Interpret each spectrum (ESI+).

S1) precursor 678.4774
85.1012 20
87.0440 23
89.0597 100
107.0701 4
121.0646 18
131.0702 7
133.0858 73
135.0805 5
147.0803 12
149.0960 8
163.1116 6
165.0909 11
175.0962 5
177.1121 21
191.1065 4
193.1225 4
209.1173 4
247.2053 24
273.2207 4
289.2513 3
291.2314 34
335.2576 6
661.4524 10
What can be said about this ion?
[M+NH4]+ of C35H64O11; a weak lead is CCCCCCCCCc1ccc(OCCOCCOCCOCCOCCOCCOCCOCCOCCOCCO)cc1 or something close to it. Class: Phenol ethers. Retention time: 334 s.
Chance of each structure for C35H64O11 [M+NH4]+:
  CCCCCCCCCc1ccc(OCCOCCOCCOCCOCCOCCOCCOCCOCCOCCO)cc1 18%
  CCCCCCC(C)(C)c1ccc(OCCOCCOCCOCCOCCOCCOCCOCCOCCOCCO)cc1 14%
  CC(C)CC(C)CC(C)c1ccc(OCCOCCOCCOCCOCCOCCOCCOCCOCCOCCO)cc1 6%
  none of these 62%
Peaks:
  85.1012 = C6H13+
  87.0440 = C4H7O2+
  89.0597 = C4H9O2+
  121.0646 = C8H9O+
  131.0702 = C6H11O3+
  133.0858 = C6H13O3+
  135.0805 = C9H11O+
  147.0803 = C10H11O+
  149.0960 = C10H13O+
  163.1116 = C11H15O+
  165.0909 = C10H13O2+
  175.0962 = C8H15O4+
  177.1121 = C8H17O4+
  209.1173 = C12H17O3+
  247.2053 = C17H27O+
  291.2314 = C19H31O2+
  335.2576 = C21H35O3+
  661.4524 = C35H65O11+ (loss of NH3)

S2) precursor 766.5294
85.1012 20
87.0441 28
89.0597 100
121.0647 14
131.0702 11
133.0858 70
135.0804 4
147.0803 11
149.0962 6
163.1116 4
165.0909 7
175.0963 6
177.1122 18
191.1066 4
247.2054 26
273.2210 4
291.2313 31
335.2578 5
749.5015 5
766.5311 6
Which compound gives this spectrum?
[M+NH4]+ of C39H72O13; a weak lead is CCCCCCCCCc1ccc(OCCOCCOCCOCCOCCOCCOCCOCCOCCOCCOCCOCCO)cc1 or something close to it. Retention time: 331 s.
Chance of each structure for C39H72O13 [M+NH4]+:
  CCCCCCCCCc1ccc(OCCOCCOCCOCCOCCOCCOCCOCCOCCOCCOCCOCCO)cc1 33%
  CCCCCCC(C)(C)c1ccc(OCCOCCOCCOCCOCCOCCOCCOCCOCCOCCOCCOCCO)cc1 4%
  none of these 63%
Peaks:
  85.1012 = C6H13+
  87.0441 = C4H7O2+
  89.0597 = C4H9O2+
  121.0647 = C8H9O+
  131.0702 = C6H11O3+
  133.0858 = C6H13O3+
  147.0803 = C10H11O+
  149.0962 = C10H13O+
  163.1116 = C11H15O+
  165.0909 = C10H13O2+
  175.0963 = C8H15O4+
  177.1122 = C8H17O4+
  191.1066 = C12H15O2+
  247.2054 = C17H27O+
  291.2313 = C19H31O2+
  335.2578 = C21H35O3+
  749.5015 = C39H73O13+ (loss of NH3)
  766.5311 = precursor

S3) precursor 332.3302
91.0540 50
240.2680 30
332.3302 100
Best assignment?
[M]+ of C23H42N: Benzyl-dimethyl-tetradecylammonium, CCCCCCCCCCCCCC[N+](C)(C)Cc1ccccc1, or an isomer much like it. Retention time: 332 s.
Chance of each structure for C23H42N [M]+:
  Benzyl-dimethyl-tetradecylammonium, CCCCCCCCCCCCCC[N+](C)(C)Cc1ccccc1 97%
  none of these 3%
Peaks:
  91.0540 = C7H7+
  240.2680 = C16H34N+ (loss of C7H8)
  332.3302 = precursor

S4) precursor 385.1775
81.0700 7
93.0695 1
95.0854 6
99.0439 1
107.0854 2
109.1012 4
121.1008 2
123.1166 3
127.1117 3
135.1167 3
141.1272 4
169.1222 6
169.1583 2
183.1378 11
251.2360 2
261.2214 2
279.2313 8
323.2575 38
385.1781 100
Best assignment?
Low-mass fragments fit 169.1222 C10H17O2+, 141.1272 C9H17O+, 135.1167 C10H15+, 127.1117 C8H15O+, 123.1166 C9H15+, 121.1008 C9H13+, 109.1012 C8H13+, 95.0854 C7H11+, 81.0700 C6H9+. Retention time: 334 s.

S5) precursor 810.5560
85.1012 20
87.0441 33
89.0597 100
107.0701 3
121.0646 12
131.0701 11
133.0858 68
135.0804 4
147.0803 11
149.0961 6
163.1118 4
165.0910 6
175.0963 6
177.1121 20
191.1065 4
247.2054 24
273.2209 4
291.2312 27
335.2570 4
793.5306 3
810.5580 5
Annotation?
[M+NH4]+ of C41H76O14; a weak lead is CCCCCCCCCc1ccc(OCCOCCOCCOCCOCCOCCOCCOCCOCCOCCOCCOCCOCCO)cc1 or something close to it. Retention time: 330 s.
Chance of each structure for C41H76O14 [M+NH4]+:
  CCCCCCCCCc1ccc(OCCOCCOCCOCCOCCOCCOCCOCCOCCOCCOCCOCCOCCO)cc1 23%
  CCCCCCC(C)(C)c1ccc(OCCOCCOCCOCCOCCOCCOCCOCCOCCOCCOCCOCCOCCO)cc1 5%
  CCC(C)CCC(CC)c1ccc(OCCOCCOCCOCCOCCOCCOCCOCCOCCOCCOCCOCCOCCO)cc1 5%
  CCCCCC(C)(CC)c1ccc(OCCOCCOCCOCCOCCOCCOCCOCCOCCOCCOCCOCCOCCO)cc1 3%
  none of these 64%
Peaks:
  85.1012 = C6H13+
  87.0441 = C4H7O2+
  89.0597 = C4H9O2+
  121.0646 = C8H9O+
  131.0701 = C6H11O3+
  133.0858 = C6H13O3+
  135.0804 = C9H11O+
  147.0803 = C10H11O+
  149.0961 = C10H13O+
  163.1118 = C11H15O+
  165.0910 = C10H13O2+
  175.0963 = C8H15O4+
  177.1121 = C8H17O4+
  247.2054 = C17H27O+
  273.2209 = C19H29O+
  291.2312 = C19H31O2+
  810.5580 = precursor

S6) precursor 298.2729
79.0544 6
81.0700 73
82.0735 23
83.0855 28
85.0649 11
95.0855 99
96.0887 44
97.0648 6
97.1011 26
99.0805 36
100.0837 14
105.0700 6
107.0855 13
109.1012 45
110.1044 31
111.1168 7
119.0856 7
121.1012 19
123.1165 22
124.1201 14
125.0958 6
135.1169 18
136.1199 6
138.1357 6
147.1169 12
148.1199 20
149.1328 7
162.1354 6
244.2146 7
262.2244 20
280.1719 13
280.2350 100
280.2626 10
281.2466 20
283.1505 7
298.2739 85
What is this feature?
Composition C18H36NO2+; not identified further. Retention time: 328 s.
Peaks:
  79.0544 = C6H7+
  81.0700 = C6H9+
  83.0855 = C6H11+
  85.0649 = C5H9O+
  95.0855 = C7H11+
  97.0648 = C6H9O+
  97.1011 = C7H13+
  99.0805 = C6H11O+
  105.0700 = C8H9+
  107.0855 = C8H11+
  109.1012 = C8H13+
  111.1168 = C8H15+
  119.0856 = C9H11+
  121.1012 = C9H13+
  123.1165 = C9H15+
  125.0958 = C8H13O+
  135.1169 = C10H15+
  147.1169 = C11H15+
  149.1328 = C11H17+
  280.2626 = C18H34NO+ (loss of H2O)
  281.2466 = C18H33O2+ (loss of NH3)
  298.2739 = precursor

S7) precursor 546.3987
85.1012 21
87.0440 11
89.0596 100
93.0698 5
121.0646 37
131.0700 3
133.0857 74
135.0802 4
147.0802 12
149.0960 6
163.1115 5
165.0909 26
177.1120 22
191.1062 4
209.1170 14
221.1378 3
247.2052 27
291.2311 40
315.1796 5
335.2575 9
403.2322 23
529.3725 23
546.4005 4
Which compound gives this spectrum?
[M+NH4]+ of C29H52O8; a weak lead is CCCCCCCCCc1ccc(OCCOCCOCCOCCOCCOCCOCCO)cc1 or something close to it. Class: Benzene and substituted derivatives. Retention time: 336 s.
Chance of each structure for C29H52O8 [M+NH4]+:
  CCCCCCCCCc1ccc(OCCOCCOCCOCCOCCOCCOCCO)cc1 22%
  CCCCCCC(C)(C)c1ccc(OCCOCCOCCOCCOCCOCCOCCO)cc1 18%
  none of these 60%
Peaks:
  85.1012 = C6H13+
  87.0440 = C4H7O2+
  93.0698 = C7H9+
  121.0646 = C8H9O+
  135.0802 = C9H11O+
  147.0802 = C10H11O+
  149.0960 = C10H13O+
  163.1115 = C11H15O+
  165.0909 = C10H13O2+
  191.1062 = C12H15O2+
  209.1170 = C12H17O3+
  247.2052 = C17H27O+
  291.2311 = C19H31O2+
  315.1796 = C16H27O6+
  403.2322 = C20H35O8+
  529.3725 = C29H53O8+ (loss of NH3)
  546.4005 = precursor

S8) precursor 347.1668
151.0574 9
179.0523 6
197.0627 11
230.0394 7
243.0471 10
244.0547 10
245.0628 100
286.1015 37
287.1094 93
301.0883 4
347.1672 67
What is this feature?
Formula candidates: C20H27O3S+ (score 0.43, explains 86%). Retention time: 332 s.

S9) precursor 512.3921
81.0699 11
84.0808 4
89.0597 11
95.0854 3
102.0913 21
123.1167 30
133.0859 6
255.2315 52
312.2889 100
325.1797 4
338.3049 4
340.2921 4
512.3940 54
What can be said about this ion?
Ion C29H54NO6+, likely [M+H]+ of C29H53NO6; structure open. Retention time: 321 s.
Chance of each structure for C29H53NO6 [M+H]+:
  CCCCCCCCCCCCCC(=O)OCCN1C(C)(C)CC(OC(=O)CCC(=O)O)CC1(C)C (in silico) 17%
  none of these 83%
Peaks:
  81.0699 = C6H9+
  84.0808 = C5H10N+
  102.0913 = C5H12NO+
  123.1167 = C9H15+
  255.2315 = C16H31O2+
  312.2889 = C19H38NO2+
  338.3049 = C21H40NO2+
  512.3940 = precursor

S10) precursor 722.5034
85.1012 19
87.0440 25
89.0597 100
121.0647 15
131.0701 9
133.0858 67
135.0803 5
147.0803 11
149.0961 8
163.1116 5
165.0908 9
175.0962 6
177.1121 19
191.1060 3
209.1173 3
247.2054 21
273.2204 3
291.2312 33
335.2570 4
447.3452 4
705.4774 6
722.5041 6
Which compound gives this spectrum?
[M+NH4]+ of C37H68O12; a weak lead is CCCCCCCCCc1ccc(OCCOCCOCCOCCOCCOCCOCCOCCOCCOCCOCCO)cc1 or something close to it. Class: Phenol ethers. Retention time: 333 s.
Chance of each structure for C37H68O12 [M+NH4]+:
  CCCCCCCCCc1ccc(OCCOCCOCCOCCOCCOCCOCCOCCOCCOCCOCCO)cc1 37%
  CCCCCCC(C)(C)c1ccc(OCCOCCOCCOCCOCCOCCOCCOCCOCCOCCOCCO)cc1 11%
  CCC(C)CCC(CC)c1ccc(OCCOCCOCCOCCOCCOCCOCCOCCOCCOCCOCCO)cc1 6%
  none of these 46%
Peaks:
  85.1012 = C6H13+
  87.0440 = C4H7O2+
  89.0597 = C4H9O2+
  121.0647 = C8H9O+
  131.0701 = C6H11O3+
  133.0858 = C6H13O3+
  135.0803 = C9H11O+
  147.0803 = C10H11O+
  149.0961 = C10H13O+
  163.1116 = C11H15O+
  165.0908 = C10H13O2+
  175.0962 = C8H15O4+
  177.1121 = C8H17O4+
  247.2054 = C17H27O+
  291.2312 = C19H31O2+
  335.2570 = C21H35O3+
  705.4774 = C37H69O12+ (loss of NH3)
  722.5041 = precursor

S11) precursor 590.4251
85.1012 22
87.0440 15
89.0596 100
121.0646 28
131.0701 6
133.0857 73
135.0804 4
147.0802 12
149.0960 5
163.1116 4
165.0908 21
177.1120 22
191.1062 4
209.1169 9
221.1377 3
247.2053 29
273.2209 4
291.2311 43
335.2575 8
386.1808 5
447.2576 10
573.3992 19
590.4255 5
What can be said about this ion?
[M+NH4]+ of C31H56O9; a weak lead is CCCCCCCCCc1ccc(OCCOCCOCCOCCOCCOCCOCCOCCO)cc1 or something close to it. Retention time: 335 s.
Chance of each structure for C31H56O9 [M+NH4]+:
  CCCCCCCCCc1ccc(OCCOCCOCCOCCOCCOCCOCCOCCO)cc1 30%
  CCCCCCC(C)(C)c1ccc(OCCOCCOCCOCCOCCOCCOCCOCCO)cc1 20%
  none of these 50%
Peaks:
  85.1012 = C6H13+
  87.0440 = C4H7O2+
  121.0646 = C8H9O+
  131.0701 = C6H11O3+
  147.0802 = C10H11O+
  149.0960 = C10H13O+
  163.1116 = C11H15O+
  165.0908 = C10H13O2+
  209.1169 = C12H17O3+
  247.2053 = C17H27O+
  291.2311 = C19H31O2+
  447.2576 = C22H39O9+
  573.3992 = C31H57O9+ (loss of NH3)
  590.4255 = precursor

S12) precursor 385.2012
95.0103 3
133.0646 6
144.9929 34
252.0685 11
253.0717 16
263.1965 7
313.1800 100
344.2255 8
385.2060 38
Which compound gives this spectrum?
Best ion formula, uncertain: C18H34NaO5S+. Retention time: 318 s.
Chance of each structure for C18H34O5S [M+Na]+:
  CCCCCCCCCCCCOC(=O)CCS(=O)CCC(=O)O (in silico) 13%
  none of these 87%
Peaks:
  133.0646 = C9H9O+
  144.9929 = C3H6NaO3S+
  313.1800 = C15H30NaO3S+ (loss of C3H4O2)
  385.2060 = precursor

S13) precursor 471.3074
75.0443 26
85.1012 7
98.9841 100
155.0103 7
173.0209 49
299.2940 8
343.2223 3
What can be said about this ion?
Tentatively the lipid LPG O-16:0 (C22H47O8P, [M+H]+). Retention time: 319 s.
Peaks:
  75.0443 = C3H7O2+
  85.1012 = C6H13+
  98.9841 = H4O4P+
  155.0103 = C3H8O5P+
  173.0209 = C3H10O6P+
  299.2940 = C19H39O2+

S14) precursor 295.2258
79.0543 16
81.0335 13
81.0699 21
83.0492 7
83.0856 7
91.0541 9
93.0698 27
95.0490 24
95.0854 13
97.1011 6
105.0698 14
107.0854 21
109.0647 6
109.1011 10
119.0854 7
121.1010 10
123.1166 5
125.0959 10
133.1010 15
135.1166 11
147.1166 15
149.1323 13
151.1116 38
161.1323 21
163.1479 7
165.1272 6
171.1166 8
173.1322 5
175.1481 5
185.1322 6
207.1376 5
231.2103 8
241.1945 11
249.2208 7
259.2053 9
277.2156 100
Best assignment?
Tentatively the lipid FA 18:3;O (C18H30O3, [M+H]+). Retention time: 324 s.
Peaks:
  79.0543 = C6H7+
  81.0335 = C5H5O+
  81.0699 = C6H9+
  83.0492 = C5H7O+
  83.0856 = C6H11+
  91.0541 = C7H7+
  93.0698 = C7H9+
  95.0490 = C6H7O+
  95.0854 = C7H11+
  97.1011 = C7H13+
  105.0698 = C8H9+
  107.0854 = C8H11+
  109.0647 = C7H9O+
  109.1011 = C8H13+
  119.0854 = C9H11+
  121.1010 = C9H13+
  123.1166 = C9H15+
  125.0959 = C8H13O+
  133.1010 = C10H13+
  135.1166 = C10H15+
  147.1166 = C11H15+
  149.1323 = C11H17+
  151.1116 = C10H15O+
  161.1323 = C12H17+
  163.1479 = C12H19+
  165.1272 = C11H17O+
  175.1481 = C13H19+
  207.1376 = C13H19O2+ (loss of C5H12O)
  231.2103 = C17H27+ (loss of CH2O2 + H2O)
  241.1945 = C18H25+ (loss of 3 H2O)
  249.2208 = C17H29O+ (loss of CH2O2)
  259.2053 = C18H27O+ (loss of 2 H2O)
  277.2156 = C18H29O2+ (loss of H2O)

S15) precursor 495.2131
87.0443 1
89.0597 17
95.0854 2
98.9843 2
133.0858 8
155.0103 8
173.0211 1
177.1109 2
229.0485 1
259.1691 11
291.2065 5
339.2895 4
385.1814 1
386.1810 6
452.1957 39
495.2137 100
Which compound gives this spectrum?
Low-mass fragments fit 133.0858 C6H13O3+, 89.0597 C4H9O2+. Commonly read as 133.0858 (polyethylene glycol unit), 89.0597 (polyethylene glycol unit), though other structures fit. Retention time: 335 s.

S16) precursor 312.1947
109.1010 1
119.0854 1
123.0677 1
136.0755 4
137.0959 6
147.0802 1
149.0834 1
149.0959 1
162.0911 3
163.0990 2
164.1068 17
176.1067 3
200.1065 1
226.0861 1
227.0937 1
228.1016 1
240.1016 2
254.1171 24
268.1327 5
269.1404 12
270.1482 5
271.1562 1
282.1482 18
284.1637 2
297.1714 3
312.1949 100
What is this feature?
[M+H]+ of C20H25NO2; a weak lead is CC1=CC(=O)C(C(C)C)=CC1=Nc1cc(C(C)C)c(O)cc1C or something close to it. Retention time: 325 s.
Chance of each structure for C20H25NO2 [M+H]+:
  CC1=CC(=O)C(C(C)C)=CC1=Nc1cc(C(C)C)c(O)cc1C 41%
  none of these 59%
Peaks:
  109.1010 = C8H13+
  119.0854 = C9H11+
  136.0755 = C8H10NO+
  137.0959 = C9H13O+
  147.0802 = C10H11O+
  162.0911 = C10H12NO+
  164.1068 = C10H14NO+
  176.1067 = C11H14NO+
  226.0861 = C14H12NO2+ (loss of C6H14)
  240.1016 = C15H14NO2+ (loss of C5H12)
  254.1171 = C16H16NO2+ (loss of C4H10)
  268.1327 = C17H18NO2+ (loss of C3H8)
  269.1404 = C17H19NO2+•
  270.1482 = C17H20NO2+ (loss of C3H6)
  282.1482 = C18H20NO2+ (loss of C2H6)
  284.1637 = C18H22NO2+ (loss of C2H4)
  297.1714 = C19H23NO2+•
  312.1949 = precursor

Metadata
Organism: Homo sapiens
Instrument: Q Exactive
Sample: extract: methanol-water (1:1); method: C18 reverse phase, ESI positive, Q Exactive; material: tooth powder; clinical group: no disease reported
Project: phase2 1000 teeth
